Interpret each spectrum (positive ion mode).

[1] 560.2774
70.0656/651 (C4H8N+)
120.0821/1071 (C8H10N+)
130.0463/204
141.1023/1557 (C7H13N2O+)
148.0598/302
169.0970/3715 (C8H13N2O2+)
170.1008/416
217.1335/754 (C13H17N2O+)
231.0977/204
245.1139/9999 (C10H17N2O5+)
246.1190/1479
247.1163/388
263.1389/208
270.1541/235
298.1550/283
316.1623/644
317.1724/384
346.1566/247
360.1909/408
392.1819/914
413.2143/310
489.2368/310
560.2769/326 (precursor)
Annotation: [M+H]+ of C27H37N5O8; probably CC(N)C(=O)N1CCCC1C(=O)NC(Cc1ccccc1)C(=O)N1CCCC1C(=O)NC(CCC(=O)O)C(=O)O or a near isomer. Likely class: Polypeptides. (p = 0.76). Retention time: 140 s.
Possible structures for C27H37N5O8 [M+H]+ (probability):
CC(N)C(=O)N1CCCC1C(=O)NC(Cc1ccccc1)C(=O)N1CCCC1C(=O)NC(CCC(=O)O)C(=O)O 76%
not listed 24%

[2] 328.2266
70.0653/5698 (C4H8N+)
84.0434/551 (C4H6NO+)
86.0938/643
102.0583/533
121.0839/496
123.9979/496
129.1029/643 (C6H13N2O+ (loss of C10H17NO3))
137.0729/588
146.0278/937
151.1243/533 (C9H15N2+ (loss of C7H15NO4))
156.1091/588
157.0982/570 (C7H13N2O2+ (loss of C9H17NO2))
159.0294/625
165.1053/551
169.1404/607
180.1100/1011
181.1249/588
183.1490/4191 (C10H19N2O+ (loss of C6H11NO3))
185.1664/1011 (C10H21N2O+ (loss of C6H9NO3))
186.0480/717
189.0901/643
198.1091/551
199.1152/643
205.0957/533
206.0828/588
208.1107/1562
215.1447/2666 (C15H19O+ (loss of CH11N3O3))
215.8588/515
217.1119/607
226.1315/1011
229.1553/9999 (C11H21N2O3+ (loss of C5H9NO))
230.1568/1416
270.1555/643
296.1525/515
306.1249/588
321.1830/1030
Annotation: Tentative composition C16H30N3O4+. This scan alone may not settle the call. (p = 0.86). Retention time: 128 s.
Possible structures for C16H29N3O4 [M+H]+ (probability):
Diprotin B, CC(C)CC(NC(=O)C1CCCN1C(=O)C(N)C(C)C)C(=O)O 18%
CCC(C)C(NC(=O)C1CCCN1C(=O)C(N)C(C)C)C(=O)O 17%
Ile-Pro-Val, CCC(C)C(N)C(=O)N1CCCC1C(=O)NC(C(=O)O)C(C)C 8%
not listed 57%

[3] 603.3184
84.0407/379
102.0552/297
136.0749/328
140.0743/389
147.0785/1117
169.1312/1824
170.1410/307
196.1316/307
197.1263/1670
198.1363/502
212.1387/307
215.1038/338
224.0974/348
225.1821/307
226.1115/328
227.0965/912 (C5H15N4O6+)
233.1365/963
244.1289/9999 (C10H18N3O4+)
245.1304/687
275.1447/307
285.1732/543 (C16H21N4O+)
290.0701/369
294.1664/297
326.1458/307
327.1627/328
360.1909/307
361.1925/471
371.2363/318
381.7115/307
407.1898/1127
408.1844/287
457.2569/512 (C23H33N6O4+ (loss of C6H10O4))
496.2240/287
504.2519/1086
505.2451/307
603.3186/707 (precursor)
Annotation: Tentative composition C29H43N6O8+. This scan alone may not settle the call. (p = 0.66). Retention time: 122 s.
Possible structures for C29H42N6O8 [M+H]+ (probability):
CC(C)C(N)C(=O)N1CCCC1C(=O)NC(Cc1ccc(O)cc1)C(=O)N1CCCC1C(=O)NC(CCC(N)=O)C(=O)O 24%
CC(C)C(NC(=O)C1CCCN1)C(=O)NC(Cc1ccc(O)cc1)C(=O)NC(CCC(N)=O)C(=O)N1CCCC1C(=O)O (in silico) 3%
not listed 73%

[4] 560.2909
70.0652/1211 (C4H8N+)
116.0728/1211
129.1028/1937 (C6H13N2O+)
140.0740/1799
141.0967/2076
151.9166/934
169.0946/2422
186.0694/1142
191.0848/1003 (C15H11+)
199.1014/969 (C4H15N4O5+)
203.1025/5571 (C8H15N2O4+)
213.1091/1211 (C6H17N2O6+)
216.1490/934 (C13H18N3+)
217.1205/9999
218.1217/1661
227.0986/1833 (C5H15N4O6+)
231.0970/6435 (C9H15N2O5+)
232.0989/1107
243.0555/1003
245.1117/8095
246.1191/1454 (C8H16N5O4+)
248.0898/1072
250.0715/1038
251.0502/969
263.1446/1349 (C19H19O+)
279.1126/1592 (C17H15N2O2+)
298.0660/1280
325.1819/934
332.2197/934
336.1699/1280 (C15H22N5O4+)
340.0964/1384 (C10H18N3O10+)
344.1876/1695 (C13H30NO9+)
373.1538/1107 (C11H25N4O10+ (loss of C13H17N))
413.2129/1107
484.6901/1107
490.4183/1522
Annotation: Likely formula C24H41N5O10 ([M+H]+, ion C24H42N5O10+). Likely class: Polypeptides. This scan alone may not settle the call. (p = 0.82). Retention time: 130 s.
Possible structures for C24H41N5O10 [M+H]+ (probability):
CCC(C)C(NC(=O)C(CCC(=O)O)NC(=O)C(N)C(C)O)C(=O)N1CCCC1C(=O)NC(C(=O)O)C(C)O (in silico) 10%
CC(C)CC(NC(=O)C(CCC(=O)O)NC(=O)C(N)C(C)O)C(=O)N1CCCC1C(=O)NC(C(=O)O)C(C)O (in silico) 6%
not listed 84%

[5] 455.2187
70.0653/1030 (C4H8N+)
110.0752/572
129.0957/555
130.0534/392
143.0775/425
157.0583/539
167.0810/784 (C8H11N2O2+)
173.0968/392
185.1578/523
191.0851/441 (C15H11+)
195.0690/997
203.0925/392
207.1090/555 (C6H15N4O4+)
212.1849/474
213.1517/392
215.1389/9999 (C10H19N2O3+)
216.1371/2190 (C14H18NO+)
218.1030/425 (C9H16NO5+)
227.1213/817 (C7H19N2O6+)
235.1123/670 (C17H15O+)
241.0897/702 (C8H17O8+)
244.1349/425 (C15H18NO2+)
245.0640/490
254.0490/588
261.1281/409
263.1164/392
269.0881/702 (C10H13N4O5+ (loss of C10H18O3))
271.0994/441
282.1241/409
286.0886/523 (C12H16NO7+ (loss of C8H15N3O))
314.1547/588 (C10H24N3O8+ (loss of C10H7N))
327.1338/507 (C18H19N2O4+ (loss of C2H12N2O4))
346.1065/457
359.1770/441 (C16H27N2O7+ (loss of C4H4N2O))
390.1761/425
415.2052/392
Annotation: Likely formula C20H30N4O8 ([M+H]+, ion C20H31N4O8+). This scan alone may not settle the call. (p = 0.85). Retention time: 124 s.
Possible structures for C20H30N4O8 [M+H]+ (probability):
CC(C)C(NC(=O)C1CCCN1C(=O)C(CCC(=O)O)NC(=O)C1CCC(=O)N1)C(=O)O (in silico) 13%
not listed 87%

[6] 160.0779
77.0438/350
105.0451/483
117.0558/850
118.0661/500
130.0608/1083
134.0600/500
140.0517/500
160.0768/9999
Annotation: Tentative composition C10H10NO+. This scan alone may not settle the call. Retention time: 122 s.

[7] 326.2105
70.0660/5795 (C4H8N+)
86.1010/742
98.0578/769
106.0075/742
111.0806/851 (C7H11O+)
116.0685/2445
120.0761/687 (C3H10N3O2+)
130.0607/714 (C4H8N3O2+ (loss of C12H20O2))
144.0474/714
166.0420/742
169.1446/769
180.1101/934
181.0929/1318
183.0476/934
183.1488/5991 (C10H19N2O+ (loss of C6H9NO3))
190.0354/1428
191.0410/1401
195.0706/1016
199.1063/1071 (C9H15N2O3+ (loss of C7H13NO))
205.1232/906 (C13H17O2+ (loss of C3H11N3O2))
208.1101/4121
209.1209/934
211.1371/1456
213.1225/5165 (C10H17N2O3+ (loss of C6H11NO))
215.1375/3105 (C10H19N2O3+ (loss of C6H9NO))
222.0271/796
225.0672/961
229.0539/714
229.1545/9999 (C11H21N2O3+ (loss of C5H7NO))
230.1523/824
233.1033/1044
244.0706/742
275.1762/879
276.1738/2197 (C15H22N3O2+ (loss of CH6O2))
296.1592/1126 (C14H22N3O4+ (loss of C2H6))
322.1837/1181
Annotation: Tentative composition C16H28N3O4+. (p = 0.58). Retention time: 126 s.
Possible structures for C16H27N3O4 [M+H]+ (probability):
Ile-Pro-Pro, CCC(C)C(N)C(=O)N1CCCC1C(=O)N1CCCC1C(=O)O 31%
Leu-Pro-Pro, CC(C)CC(N)C(=O)N1CCCC1C(=O)N1CCCC1C(=O)O 8%
Pro-Pro-Ile, CCC(C)C(NC(=O)C1CCCN1C(=O)C1CCCN1)C(=O)O 4%
Pro-Ile-Pro, CCC(C)C(NC(=O)C1CCCN1)C(=O)N1CCCC1C(=O)O 4%
not listed 53%

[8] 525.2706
84.0434/909 (C4H6NO+)
86.0968/1424 (C5H12N+)
116.0516/818
125.1076/788 (C7H13N2+)
130.0534/1091
147.0799/1999 (C10H11O+)
148.0606/757
169.1280/1788
188.0748/939
197.1306/3000
209.0859/1061 (C5H13N4O5+)
211.1410/818 (C6H19N4O4+)
214.1206/1152
217.1202/788
222.1315/1152
226.1246/879 (C15H16NO+)
241.0922/879
244.1290/9999 (C10H18N3O4+)
245.1187/1455
247.0370/757
259.0958/1061
272.1394/879 (C15H18N3O2+)
274.1530/1273
282.1562/757
291.1130/879
296.1592/1121
314.1703/939
329.6575/788
335.1543/1302 (C12H23N4O7+ (loss of C11H14N2O))
350.1739/788
360.0836/818
373.1420/1091
376.1277/909
394.1565/1545 (C18H24N3O7+ (loss of C5H13N3O))
476.1683/757
505.1806/757
Annotation: Likely formula C23H36N6O8 ([M+H]+, ion C23H37N6O8+). This scan alone may not settle the call. (p = 0.81). Retention time: 133 s.

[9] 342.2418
70.0650/1084 (C4H8N+)
86.0951/818 (C5H12N+)
109.9951/213
126.0577/595
127.0832/361
145.0744/361
153.0316/223
155.0281/372
156.0774/266
158.1146/266
183.1478/1233 (C10H19N2O+ (loss of C7H13NO3))
184.1533/223
185.0106/234
185.1493/276
187.0623/213
195.1242/266
198.0556/276
199.1875/308
206.0739/287
207.0358/213
211.1558/234
213.1053/202
216.9844/425
229.1534/9999 (C11H21N2O3+ (loss of C6H11NO))
230.0933/298
230.1573/1466
237.1008/244
252.0618/266
256.0954/266
299.1286/223
312.1548/244
323.0597/393
Annotation: Likely formula C17H31N3O4 ([M+H]+, ion C17H32N3O4+). This scan alone may not settle the call. (p = 0.72). Retention time: 140 s.
Possible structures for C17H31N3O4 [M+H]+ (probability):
diprotin A, CCC(C)C(N)C(=O)N1CCCC1C(=O)NC(C(=O)O)C(C)CC 22%
Ile-Pro-Leu, CCC(C)C(N)C(=O)N1CCCC1C(=O)NC(CC(C)C)C(=O)O 4%
Leu-Pro-Ile, CCC(C)C(NC(=O)C1CCCN1C(=O)C(N)CC(C)C)C(=O)O 3%
not listed 71%

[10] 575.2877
70.0654/773 (C4H8N+)
87.0440/801 (C4H7O2+)
110.0686/1077
115.0932/912
120.0761/856 (C3H10N3O2+)
184.1532/829
185.0886/1492
198.1116/939 (C10H16NO3+)
215.1429/2403 (C15H19O+)
216.0956/1905
217.1323/9198 (C13H17N2O+)
226.1187/1354 (C10H16N3O3+)
230.1187/1575 (C14H16NO2+)
239.0891/829
243.1285/856 (C6H19N4O6+)
244.1238/1463 (C5H18N5O6+)
245.1234/1767 (C9H17N4O4+)
251.1494/912
301.1494/856
310.1758/829 (C15H24N3O4+)
314.1350/1380
318.1407/829 (C11H20N5O6+)
331.1617/2568
332.0810/1077 (C10H14N5O8+)
358.1994/856
359.2068/801
411.1889/773
428.2160/9999
429.2205/1961
451.9897/1105
470.2445/856
477.2043/801 (C21H29N6O7+ (loss of C6H10O))
485.1263/856
501.6914/967
554.3002/1133
573.2837/912
Annotation: [M+H]+ of C27H38N6O8; probably NC(=O)CCC(NC(=O)C1CCCN1C(=O)C1CCCN1C(=O)C(N)Cc1ccccc1)C(=O)NC(CO)C(=O)O or a near isomer. Likely class: Polypeptides. This scan alone may not settle the call. (p = 0.71). Retention time: 122 s.
Possible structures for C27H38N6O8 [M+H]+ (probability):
NC(=O)CCC(NC(=O)C1CCCN1C(=O)C1CCCN1C(=O)C(N)Cc1ccccc1)C(=O)NC(CO)C(=O)O 71%
not listed 29%

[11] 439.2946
70.0652/1024 (C4H8N+)
86.0952/862 (C5H12N+)
87.1035/431
116.0722/1388 (C5H10NO2+)
117.0778/310
126.0577/903
155.1551/296
164.1095/364
167.1564/445
183.1496/9999 (C10H19N2O+)
184.1597/593
185.1580/337
187.0885/431 (C11H11N2O+)
210.1104/323
211.1415/6952 (C6H19N4O4+)
213.1230/2075 (C10H17N2O3+)
217.1324/310
221.0974/337
229.1551/6752 (C11H21N2O3+)
230.0964/445 (C17H12N+)
230.1623/714
231.1612/364
238.7624/404
258.1088/310
275.1024/404
296.1375/323
306.1440/485
306.2090/647
318.1748/418
321.1607/418
324.2309/889
326.2100/4138
327.2010/2035 (C15H27N4O4+ (loss of C7H12O))
337.1378/472
377.2167/404 (C19H29N4O4+ (loss of C3H10O))
415.1666/499
Annotation: Likely formula C22H38N4O5 ([M+H]+, ion C22H39N4O5+). This scan alone may not settle the call. (p = 0.82). Retention time: 140 s.
Possible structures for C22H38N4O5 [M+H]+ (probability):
CCC(C)C(N)C(=O)N1CCCC1C(=O)NC(CC(C)C)C(=O)N1CCCC1C(=O)O (in silico) 6%
CC(C)CC(N)C(=O)N1CCCC1C(=O)NC(CC(C)C)C(=O)N1CCCC1C(=O)O (in silico) 5%
CCC(C)C(NC(=O)C1CCCN1C(=O)C(N)CC(C)C)C(=O)N1CCCC1C(=O)O (in silico) 3%
not listed 86%

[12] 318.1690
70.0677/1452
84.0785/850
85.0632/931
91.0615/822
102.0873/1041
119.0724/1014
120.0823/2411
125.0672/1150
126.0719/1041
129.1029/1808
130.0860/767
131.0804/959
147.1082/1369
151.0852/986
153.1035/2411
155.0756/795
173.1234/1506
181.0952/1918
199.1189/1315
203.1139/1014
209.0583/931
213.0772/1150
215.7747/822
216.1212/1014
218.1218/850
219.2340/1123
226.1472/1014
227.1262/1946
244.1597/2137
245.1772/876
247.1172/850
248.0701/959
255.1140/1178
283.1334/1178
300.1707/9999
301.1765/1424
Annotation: Tentative composition C18H24NO4+. This scan alone may not settle the call. Much of the strong signal is not assigned to this ion. Retention time: 117 s.

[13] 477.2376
70.0607/873
98.0894/773
139.0501/698 (C6H7N2O2+)
150.0562/673 (C8H8NO2+)
151.0620/4838 (C6H7N4O+)
152.0661/648
157.0974/1770 (C7H13N2O2+)
167.0918/648
168.0657/1621 (C8H10NO3+)
172.0919/623
175.0927/773
184.1531/698
202.0401/698
205.0648/1097
214.0532/4687 (C9H12NO3S+)
215.0637/923
217.1157/2269 (C9H17N2O4+)
219.1019/648 (C13H15O3+)
225.1245/1346
229.1548/9999 (C11H21N2O3+)
230.1555/1770
243.1354/673
249.0892/1621
268.1479/773
282.1349/773
294.1771/823
298.1370/723
302.1345/748
305.1111/698
335.1077/873
377.1544/673 (C19H25N2O4S+ (loss of CH12N2O3))
378.1269/1421
379.1307/923 (C13H23N4O7S+ (loss of C7H14))
393.6968/972
397.6781/798
402.1267/923
Annotation: Likely formula C20H36N4O7S ([M+H]+, ion C20H37N4O7S+). This scan alone may not settle the call. (p = 0.82). Retention time: 118 s.
Possible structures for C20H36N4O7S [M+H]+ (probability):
CCC(C)C(NC(=O)C1CCCN1C(=O)C(CCS(C)=O)NC(=O)C(N)C(C)O)C(=O)O (in silico) 7%
CC(C)CC(NC(=O)C1CCCN1C(=O)C(CCS(C)=O)NC(=O)C(N)C(C)O)C(=O)O (in silico) 3%
not listed 90%

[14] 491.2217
106.0666/697
120.0857/1634 (C5H14NS+)
126.0505/1133
143.1156/719
147.0752/915 (C5H11N2O3+)
149.0784/784
164.0330/1765 (C8H6NO3+)
171.0755/2484 (C7H11N2O3+)
181.0955/762 (C9H13N2O2+)
182.0473/5600 (C5H12NO4S+)
183.0476/1699 (C9H11O2S+)
183.1459/1067
195.1089/654 (C5H15N4O4+)
199.0727/1438
228.1279/741
229.1552/9999 (C11H21N2O3+)
230.1588/654
242.1227/784
243.1231/741
244.1325/1765 (C15H18NO2+)
245.1347/1242
246.0524/871
263.0724/806
272.1078/719
283.1071/1133 (C8H19N4O5S+)
286.1209/654 (C12H20N3O3S+)
306.0916/719 (C10H16N3O8+ (loss of C10H19NS))
321.1261/828
323.1625/697
341.1759/1612
342.1728/1177
369.1633/676
383.2320/741
410.1992/915
422.1830/697 (C18H32NO8S+ (loss of C2H3N3))
428.2159/697
Annotation: Likely formula C20H34N4O8S ([M+H]+, ion C20H35N4O8S+). Likely class: Polypeptides. This scan alone may not settle the call. (p = 0.85). Retention time: 116 s.

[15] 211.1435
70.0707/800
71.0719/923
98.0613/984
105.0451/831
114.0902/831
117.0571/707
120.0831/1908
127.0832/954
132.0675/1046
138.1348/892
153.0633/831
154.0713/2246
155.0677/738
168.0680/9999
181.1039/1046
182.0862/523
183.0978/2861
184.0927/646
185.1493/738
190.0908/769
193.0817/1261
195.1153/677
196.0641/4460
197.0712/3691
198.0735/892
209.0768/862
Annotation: Tentative composition C11H19N2O2+. This scan alone may not settle the call. Much of the strong signal is not assigned to this ion. Retention time: 122 s.

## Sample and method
Source: Pseudomonas aeruginosa
Acquired on: microTOF LC
This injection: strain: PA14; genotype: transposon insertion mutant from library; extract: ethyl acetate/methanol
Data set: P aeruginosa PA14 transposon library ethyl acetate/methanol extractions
